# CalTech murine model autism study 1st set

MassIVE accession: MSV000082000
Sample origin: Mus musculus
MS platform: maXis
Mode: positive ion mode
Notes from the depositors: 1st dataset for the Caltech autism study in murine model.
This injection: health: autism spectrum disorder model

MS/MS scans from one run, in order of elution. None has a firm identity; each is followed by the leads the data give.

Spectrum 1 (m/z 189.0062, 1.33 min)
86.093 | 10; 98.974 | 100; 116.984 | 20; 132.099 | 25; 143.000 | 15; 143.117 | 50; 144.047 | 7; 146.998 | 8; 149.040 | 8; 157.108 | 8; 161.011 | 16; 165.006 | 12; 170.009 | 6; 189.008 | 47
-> Probably not a sample metabolite as such: calcium adduct ion, CaC5H9O5+. Estimated probability 0.59.

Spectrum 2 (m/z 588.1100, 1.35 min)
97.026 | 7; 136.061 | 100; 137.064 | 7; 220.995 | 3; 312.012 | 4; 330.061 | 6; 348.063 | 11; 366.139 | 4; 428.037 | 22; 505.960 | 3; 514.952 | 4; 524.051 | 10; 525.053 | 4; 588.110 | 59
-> Tentatively CCOC1OC(COP(=O)(O)OP(=O)(O)OCC2OC(n3cnc4c(N)ncnc43)C(O)C2O)C(O)C1O or a related isomer (C17H27N5O14P2, [M+H]+). Likely class: Purine nucleotides. Estimated probability 0.70.
Ranked candidates for C17H27N5O14P2 [M+H]+: CCOC1OC(COP(=O)(O)OP(=O)(O)OCC2OC(n3cnc4c(N)ncnc43)C(O)C2O)C(O)C1O, p=70% | not listed, p=30%
Peak assignments: 136.061 C5H6N5+ | 524.051 C15H20N5O12P2+ (C2H8O2 lost) | 588.110 C17H28N5O14P2+ precursor

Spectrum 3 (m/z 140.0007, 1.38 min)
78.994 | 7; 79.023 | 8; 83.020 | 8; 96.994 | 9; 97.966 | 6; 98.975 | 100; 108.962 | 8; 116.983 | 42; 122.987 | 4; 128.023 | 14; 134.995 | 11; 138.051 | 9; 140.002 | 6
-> Likely inorganic or metal-containing ion. Estimated probability 0.80.

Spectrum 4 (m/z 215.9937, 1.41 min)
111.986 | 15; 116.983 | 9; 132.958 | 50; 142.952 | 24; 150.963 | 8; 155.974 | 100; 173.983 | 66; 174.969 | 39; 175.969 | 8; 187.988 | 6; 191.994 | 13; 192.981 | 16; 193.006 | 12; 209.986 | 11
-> Likely inorganic or metal-containing ion. Estimated probability 0.80.

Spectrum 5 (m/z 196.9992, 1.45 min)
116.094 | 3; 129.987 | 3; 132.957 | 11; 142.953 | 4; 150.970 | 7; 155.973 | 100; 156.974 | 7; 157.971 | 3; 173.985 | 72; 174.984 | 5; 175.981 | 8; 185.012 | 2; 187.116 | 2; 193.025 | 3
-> Likely inorganic or metal-containing ion. Estimated probability 0.80.

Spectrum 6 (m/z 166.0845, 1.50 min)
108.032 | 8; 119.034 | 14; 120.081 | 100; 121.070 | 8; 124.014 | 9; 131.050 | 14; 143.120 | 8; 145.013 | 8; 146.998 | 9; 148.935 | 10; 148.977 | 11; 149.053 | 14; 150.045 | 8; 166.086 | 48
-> Best ion formula, uncertain: C9H12NO2+. This scan alone may not settle the call. Estimated probability 0.71.
Ranked candidates: Phenylalanine, NC(Cc1ccccc1)C(=O)O as [M+H]+, p=12% | Cinnamic acid, O=C(O)C=Cc1ccccc1 as [M+NH4]+, p=3% | not listed, p=85%
Peak assignments: 120.081 C8H10N+ (CH2O2 lost) | 166.086 C9H12NO2+ precursor

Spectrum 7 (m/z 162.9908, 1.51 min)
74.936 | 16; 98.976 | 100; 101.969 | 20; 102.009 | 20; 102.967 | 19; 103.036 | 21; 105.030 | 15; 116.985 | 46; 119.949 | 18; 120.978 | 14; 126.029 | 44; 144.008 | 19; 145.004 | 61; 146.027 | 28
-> Likely inorganic or metal-containing ion. This scan alone may not settle the call. Estimated probability 0.76.

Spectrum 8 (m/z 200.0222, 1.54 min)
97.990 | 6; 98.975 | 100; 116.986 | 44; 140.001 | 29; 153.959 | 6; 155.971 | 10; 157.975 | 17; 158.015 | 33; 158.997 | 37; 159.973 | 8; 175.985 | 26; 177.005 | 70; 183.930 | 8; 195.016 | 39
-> Probably not a sample metabolite as such: calcium adduct ion, CaC6H10NO4+. Estimated probability 0.97.
